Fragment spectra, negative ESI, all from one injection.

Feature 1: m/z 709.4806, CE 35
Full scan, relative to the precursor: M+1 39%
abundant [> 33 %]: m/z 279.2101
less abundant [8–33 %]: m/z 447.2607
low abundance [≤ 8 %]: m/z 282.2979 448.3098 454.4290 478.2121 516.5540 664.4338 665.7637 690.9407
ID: [M-H]- of C40H71O8P; a weak lead is CCCCCC=CCC=CCCCCCCCC(=O)OCC(COP(=O)(O)OC)OC(=O)CCCCCCCC=CCC=CCCCCC or something close to it. A better scan would help confirm this. Retention time: 5154 s.
Peak assignments: 279.2101: C14H32O3P-

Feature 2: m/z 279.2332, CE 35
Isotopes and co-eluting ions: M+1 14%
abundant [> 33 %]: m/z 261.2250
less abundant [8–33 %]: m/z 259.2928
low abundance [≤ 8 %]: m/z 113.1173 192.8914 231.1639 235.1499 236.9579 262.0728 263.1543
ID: Tentative composition C18H31O2-. A better scan would help confirm this. Retention time: 5175 s.

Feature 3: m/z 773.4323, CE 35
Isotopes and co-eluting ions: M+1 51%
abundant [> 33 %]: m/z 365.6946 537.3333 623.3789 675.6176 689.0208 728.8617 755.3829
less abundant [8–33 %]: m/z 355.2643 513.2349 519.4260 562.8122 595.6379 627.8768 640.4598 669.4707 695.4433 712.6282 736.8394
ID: Tentative composition C39H65O15-. Much of the strong signal is not assigned to this ion. Retention time: 5181 s.

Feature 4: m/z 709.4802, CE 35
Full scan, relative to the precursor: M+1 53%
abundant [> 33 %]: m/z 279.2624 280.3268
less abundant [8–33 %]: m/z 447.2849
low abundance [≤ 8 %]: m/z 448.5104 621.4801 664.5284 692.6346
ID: Tentative composition C40H70O8P-. A better scan would help confirm this. Much of the strong signal is not assigned to this ion. Retention time: 5197 s.

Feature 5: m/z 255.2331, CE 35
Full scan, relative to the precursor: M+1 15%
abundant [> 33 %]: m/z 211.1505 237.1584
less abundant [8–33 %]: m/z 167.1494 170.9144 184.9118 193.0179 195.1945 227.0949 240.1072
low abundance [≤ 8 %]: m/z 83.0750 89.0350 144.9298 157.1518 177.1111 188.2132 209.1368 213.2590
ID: Tentative composition C16H31O2-. Much of the strong signal is not assigned to this ion. Retention time: 5226 s.

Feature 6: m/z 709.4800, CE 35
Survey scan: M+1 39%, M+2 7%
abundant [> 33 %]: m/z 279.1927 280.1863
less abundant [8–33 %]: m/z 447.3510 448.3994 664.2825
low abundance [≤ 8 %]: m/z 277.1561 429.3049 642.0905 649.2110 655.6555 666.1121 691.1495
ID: Tentative composition C40H70O8P-. A better scan would help confirm this. Much of the strong signal is not assigned to this ion. Retention time: 5234 s.

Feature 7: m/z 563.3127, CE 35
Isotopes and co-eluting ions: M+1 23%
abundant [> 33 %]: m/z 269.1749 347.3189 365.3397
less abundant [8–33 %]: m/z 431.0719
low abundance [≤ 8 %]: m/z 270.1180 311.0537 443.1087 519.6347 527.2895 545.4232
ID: Tentative formulas, best first: C25H47N4O8S-, score 0.40. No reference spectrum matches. Retention time: 5276 s.

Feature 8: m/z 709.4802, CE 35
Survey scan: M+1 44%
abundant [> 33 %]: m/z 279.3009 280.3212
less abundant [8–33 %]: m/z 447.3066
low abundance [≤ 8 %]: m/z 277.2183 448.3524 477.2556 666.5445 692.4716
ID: Tentative composition C40H70O8P-. A better scan would help confirm this. Much of the strong signal is not assigned to this ion. Retention time: 5279 s.

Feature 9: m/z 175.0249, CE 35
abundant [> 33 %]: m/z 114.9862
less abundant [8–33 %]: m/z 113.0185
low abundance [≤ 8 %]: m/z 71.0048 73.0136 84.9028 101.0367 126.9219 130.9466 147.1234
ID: Likely inorganic or metal-containing ion. A better scan would help confirm this. The spectrum may be mixed. Retention time: 5310 s.

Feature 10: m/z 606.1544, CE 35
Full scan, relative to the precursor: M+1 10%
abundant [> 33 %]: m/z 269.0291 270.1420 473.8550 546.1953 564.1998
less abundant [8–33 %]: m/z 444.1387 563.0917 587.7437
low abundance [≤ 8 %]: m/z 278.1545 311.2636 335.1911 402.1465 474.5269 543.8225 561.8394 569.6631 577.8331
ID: Tentative composition C28H29O15-. The selected precursor is its M+1 isotope peak. Retention time: 5324 s.

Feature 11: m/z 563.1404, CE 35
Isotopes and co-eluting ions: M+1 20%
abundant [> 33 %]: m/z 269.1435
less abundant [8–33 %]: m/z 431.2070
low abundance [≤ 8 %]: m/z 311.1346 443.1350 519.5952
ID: Ion formula C26H27O14-; adduct and structure open. A better scan would help confirm this. Much of the strong signal is not assigned to this ion. Retention time: 5334 s.

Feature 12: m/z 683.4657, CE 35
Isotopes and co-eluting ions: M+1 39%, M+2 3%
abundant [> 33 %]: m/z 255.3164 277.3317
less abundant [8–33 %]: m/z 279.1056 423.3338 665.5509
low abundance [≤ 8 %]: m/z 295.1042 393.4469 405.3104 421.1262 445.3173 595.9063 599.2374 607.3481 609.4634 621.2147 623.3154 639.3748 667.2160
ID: Tentative composition C38H68O8P-. A better scan would help confirm this. Much of the strong signal is not assigned to this ion. Retention time: 5343 s.

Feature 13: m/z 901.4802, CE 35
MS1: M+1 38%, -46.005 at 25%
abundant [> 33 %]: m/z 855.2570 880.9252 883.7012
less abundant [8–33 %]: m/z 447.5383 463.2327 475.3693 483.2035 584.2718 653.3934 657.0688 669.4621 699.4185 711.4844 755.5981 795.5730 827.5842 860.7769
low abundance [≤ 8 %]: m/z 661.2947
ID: Tentative composition C45H73O18-. A better scan would help confirm this. Much of the strong signal is not assigned to this ion. Retention time: 5344 s.

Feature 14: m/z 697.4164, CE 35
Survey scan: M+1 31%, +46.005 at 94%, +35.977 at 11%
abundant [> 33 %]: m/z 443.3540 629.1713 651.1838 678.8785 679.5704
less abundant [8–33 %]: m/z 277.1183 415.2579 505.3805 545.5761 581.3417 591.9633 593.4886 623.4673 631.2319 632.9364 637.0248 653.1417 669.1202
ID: Tentative composition C37H61O12-. Much of the strong signal is not assigned to this ion. Retention time: 5351 s.

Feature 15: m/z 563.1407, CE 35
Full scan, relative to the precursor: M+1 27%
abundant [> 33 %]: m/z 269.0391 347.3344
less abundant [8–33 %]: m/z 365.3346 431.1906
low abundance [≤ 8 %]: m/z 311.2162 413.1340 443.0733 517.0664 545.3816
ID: Tentative composition C26H27O14-. Retention time: 5369 s.
Chance of each structure for C26H28O14 [M-H]-: Apiin, O=c1cc(-c2ccc(O)cc2)oc2cc(OC3OC(CO)C(O)C(O)C3OC3OCC(O)(CO)C3O)cc(O)c12: 0.26; O=c1cc(-c2ccc(OC3OC(CO)C(OC4OC(CO)C(O)C4O)C(O)C3O)cc2)oc2cc(O)cc(O)c12: 0.05; O=c1cc(-c2ccc(O)cc2)oc2cc(OC3OC(CO)C(OC4OCC(O)(CO)C4O)C(O)C3O)cc(O)c12: 0.04; none of these: 0.65

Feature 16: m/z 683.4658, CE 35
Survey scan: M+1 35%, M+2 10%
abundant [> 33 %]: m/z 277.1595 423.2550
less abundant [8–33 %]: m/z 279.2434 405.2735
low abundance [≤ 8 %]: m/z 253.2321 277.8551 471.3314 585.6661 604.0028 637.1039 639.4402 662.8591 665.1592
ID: Tentative composition C38H68O8P-. A better scan would help confirm this. Retention time: 5375 s.

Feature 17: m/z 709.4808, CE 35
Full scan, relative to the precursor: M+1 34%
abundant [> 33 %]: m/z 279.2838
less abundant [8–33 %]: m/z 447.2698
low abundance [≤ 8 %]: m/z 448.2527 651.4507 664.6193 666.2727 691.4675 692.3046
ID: Tentative composition C40H70O8P-. A better scan would help confirm this. Much of the strong signal is not assigned to this ion. Retention time: 5389 s.

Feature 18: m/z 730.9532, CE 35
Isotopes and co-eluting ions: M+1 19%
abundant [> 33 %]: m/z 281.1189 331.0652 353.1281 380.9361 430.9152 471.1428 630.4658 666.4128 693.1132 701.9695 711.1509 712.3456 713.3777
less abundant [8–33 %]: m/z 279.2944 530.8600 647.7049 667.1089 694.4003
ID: Tentative composition C21H17O25P2-. Much of the strong signal is not assigned to this ion. Retention time: 5405 s.

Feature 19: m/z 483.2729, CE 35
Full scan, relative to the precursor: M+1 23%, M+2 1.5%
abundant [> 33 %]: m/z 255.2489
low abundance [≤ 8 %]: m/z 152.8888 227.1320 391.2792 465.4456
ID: Tentative composition C22H44O9P-. A better scan would help confirm this. Much of the strong signal is not assigned to this ion. Retention time: 5416 s.

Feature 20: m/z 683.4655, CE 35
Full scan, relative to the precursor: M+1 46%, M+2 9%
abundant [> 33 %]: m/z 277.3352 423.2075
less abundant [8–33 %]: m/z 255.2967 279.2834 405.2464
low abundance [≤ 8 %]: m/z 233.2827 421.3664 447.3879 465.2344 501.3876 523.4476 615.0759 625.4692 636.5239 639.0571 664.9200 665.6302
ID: Tentative composition C38H68O8P-. Much of the strong signal is not assigned to this ion. Retention time: 5423 s.

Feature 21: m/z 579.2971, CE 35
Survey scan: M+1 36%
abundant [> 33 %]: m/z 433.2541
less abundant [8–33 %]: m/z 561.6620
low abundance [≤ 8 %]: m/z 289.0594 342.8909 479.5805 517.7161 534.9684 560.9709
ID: Tentative formulas, best first: C34H43O8-, score 0.28; C35H39N4O4-, score 0.16. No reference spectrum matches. Retention time: 5444 s.

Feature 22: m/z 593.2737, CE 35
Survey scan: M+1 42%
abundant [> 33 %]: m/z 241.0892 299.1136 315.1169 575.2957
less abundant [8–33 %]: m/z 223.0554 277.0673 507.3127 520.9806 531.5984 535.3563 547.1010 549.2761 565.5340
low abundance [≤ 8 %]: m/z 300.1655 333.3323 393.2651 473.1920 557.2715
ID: Tentative formulas, best first: C33H39F2N4O2S-, score 0.15. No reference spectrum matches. Retention time: 5444 s.

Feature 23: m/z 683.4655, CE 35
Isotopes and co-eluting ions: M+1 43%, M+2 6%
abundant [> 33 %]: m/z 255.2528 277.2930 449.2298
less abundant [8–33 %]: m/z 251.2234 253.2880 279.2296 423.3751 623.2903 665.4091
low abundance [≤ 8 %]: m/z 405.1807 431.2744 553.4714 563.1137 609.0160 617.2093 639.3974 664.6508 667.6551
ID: Tentative composition C38H68O8P-. Much of the strong signal is not assigned to this ion. Retention time: 5453 s.

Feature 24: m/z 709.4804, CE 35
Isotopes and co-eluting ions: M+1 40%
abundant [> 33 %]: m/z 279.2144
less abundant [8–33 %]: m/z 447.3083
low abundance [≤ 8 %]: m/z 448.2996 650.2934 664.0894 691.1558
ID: Tentative composition C40H70O8P-. A better scan would help confirm this. Retention time: 5456 s.

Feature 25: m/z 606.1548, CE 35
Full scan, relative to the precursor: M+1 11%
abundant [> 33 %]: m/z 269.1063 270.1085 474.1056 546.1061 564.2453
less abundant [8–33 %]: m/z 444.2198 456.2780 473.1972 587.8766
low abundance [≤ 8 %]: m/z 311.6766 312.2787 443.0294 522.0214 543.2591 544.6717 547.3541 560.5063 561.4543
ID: Tentative composition C28H29O15-. The selected precursor is its M+1 isotope peak. Retention time: 5463 s.

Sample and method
Listed for the study as a whole: Petroselinum crispum, blank sample
Instrument: LTQ-FT (Thermo Fisher Scientific)
Sample: organism: Petroselinum crispum; treatment: greenhouse grown, 15N labeled; tissue: shoot; cultivar: Paramount
Study: LC-MS analysis of parsley
